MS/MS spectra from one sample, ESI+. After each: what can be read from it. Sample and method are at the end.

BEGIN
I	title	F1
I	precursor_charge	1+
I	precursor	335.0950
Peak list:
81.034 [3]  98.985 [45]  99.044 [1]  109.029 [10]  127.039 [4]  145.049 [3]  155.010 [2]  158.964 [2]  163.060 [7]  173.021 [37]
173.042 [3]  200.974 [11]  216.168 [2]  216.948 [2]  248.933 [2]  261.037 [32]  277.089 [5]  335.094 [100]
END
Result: By mass alone: 127.039 C6H7O3+, 109.029 C6H5O2+, 81.034 C5H5O+. Ranked ion formulas (unconfirmed): C11H20NaO10+, score 0.46. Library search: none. Elutes at 0.6 min.

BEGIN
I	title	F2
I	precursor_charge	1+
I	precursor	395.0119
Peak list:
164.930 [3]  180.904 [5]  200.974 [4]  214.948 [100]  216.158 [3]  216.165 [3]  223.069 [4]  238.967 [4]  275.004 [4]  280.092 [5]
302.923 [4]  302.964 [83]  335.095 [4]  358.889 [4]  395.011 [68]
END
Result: The ion is C9H18KNaO11P+. Another ion of the same compound would help confirm this. Elutes at 0.6 min.

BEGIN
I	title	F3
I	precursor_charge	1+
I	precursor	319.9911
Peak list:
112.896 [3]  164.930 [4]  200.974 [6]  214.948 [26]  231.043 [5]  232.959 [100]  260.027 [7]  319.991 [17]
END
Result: Ranked ion formulas (unconfirmed): C12H12Cl2NO3S+, score 0.11. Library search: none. Elutes at 0.6 min.

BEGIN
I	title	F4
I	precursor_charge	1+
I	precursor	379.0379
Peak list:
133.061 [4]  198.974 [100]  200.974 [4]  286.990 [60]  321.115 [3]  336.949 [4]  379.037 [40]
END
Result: Losses from the precursor: C6H12O6 to 198.974. Ranked ion formulas (unconfirmed): C11H15N4O7S2+, score 0.59. Top candidate: [M+H]+ of C11H14N4O7S2. Assuming C11H15N4O7S2+: peaks explained: 286.990 C8H7N4O4S2+, 133.061 C4H9N2O3+. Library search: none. Elutes at 0.6 min.

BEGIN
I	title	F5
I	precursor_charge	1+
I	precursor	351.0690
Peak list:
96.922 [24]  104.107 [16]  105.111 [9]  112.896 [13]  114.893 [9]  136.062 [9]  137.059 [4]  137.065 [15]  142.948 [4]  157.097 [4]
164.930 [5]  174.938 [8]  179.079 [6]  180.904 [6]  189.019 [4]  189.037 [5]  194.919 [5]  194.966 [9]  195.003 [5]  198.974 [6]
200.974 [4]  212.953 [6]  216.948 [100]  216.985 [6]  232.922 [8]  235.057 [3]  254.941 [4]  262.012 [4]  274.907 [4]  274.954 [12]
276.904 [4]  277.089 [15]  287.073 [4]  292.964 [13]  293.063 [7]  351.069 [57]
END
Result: Reads as inorganic or metal-containing ion. Confidence 0.65. Elutes at 0.6 min.

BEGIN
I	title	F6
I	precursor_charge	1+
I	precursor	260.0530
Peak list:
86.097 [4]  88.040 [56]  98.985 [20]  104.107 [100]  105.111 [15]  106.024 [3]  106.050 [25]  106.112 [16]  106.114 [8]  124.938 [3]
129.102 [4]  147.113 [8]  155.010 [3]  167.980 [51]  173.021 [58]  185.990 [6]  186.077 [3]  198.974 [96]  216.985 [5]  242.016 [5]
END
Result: Ion formula probably C6H15NO8P+. The call may need more than this one scan. Confidence 0.75. Elutes at 0.6 min.
Candidates for C6H14NO8P [M+H]+, with the chance of each: glycero-3-phosphoserine, NC(COP(=O)(O)OCC(O)CO)C(=O)O (44%); NC(COP(=O)(O)OC(CO)CO)C(=O)O (4%); other (52%)
Annotated peaks: m/z 173.021 C3H10O6P+ loss of C3H5NO2; m/z 106.050 C3H8NO3+; m/z 104.107 C5H14NO+; m/z 98.985 H4O4P+; m/z 88.040 C3H6NO2+

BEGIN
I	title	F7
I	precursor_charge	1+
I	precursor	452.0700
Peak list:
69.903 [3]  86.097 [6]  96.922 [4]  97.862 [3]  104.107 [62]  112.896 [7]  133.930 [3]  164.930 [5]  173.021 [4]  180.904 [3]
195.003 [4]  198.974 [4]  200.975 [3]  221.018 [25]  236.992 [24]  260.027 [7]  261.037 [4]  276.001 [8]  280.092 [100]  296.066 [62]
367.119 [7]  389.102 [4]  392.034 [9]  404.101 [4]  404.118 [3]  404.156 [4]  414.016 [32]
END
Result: By mass alone: 104.107 C5H14NO+, 86.097 C5H12N+. No formula scored well. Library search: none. Elutes at 0.7 min.

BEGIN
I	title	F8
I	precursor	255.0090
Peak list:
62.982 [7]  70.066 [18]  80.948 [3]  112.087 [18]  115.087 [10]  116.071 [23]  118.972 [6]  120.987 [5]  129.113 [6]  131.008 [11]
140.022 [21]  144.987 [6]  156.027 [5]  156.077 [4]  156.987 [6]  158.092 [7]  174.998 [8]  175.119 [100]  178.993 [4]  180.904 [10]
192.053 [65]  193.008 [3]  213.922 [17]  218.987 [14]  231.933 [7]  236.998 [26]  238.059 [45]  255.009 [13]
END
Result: Losses from the precursor: H2O to 236.998, 2 H2O to 218.987. No formula scored well. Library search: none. Elutes at 0.7 min.

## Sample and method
Source: Euploea core
Mass spectrometer: Q Exactive
Study design: Untargeted metabolomics of a gut segment (midgut, MG1) from the butterfly Euploea core.
Project: Euploeacore ECMG1gutsegment untargeted mzxml
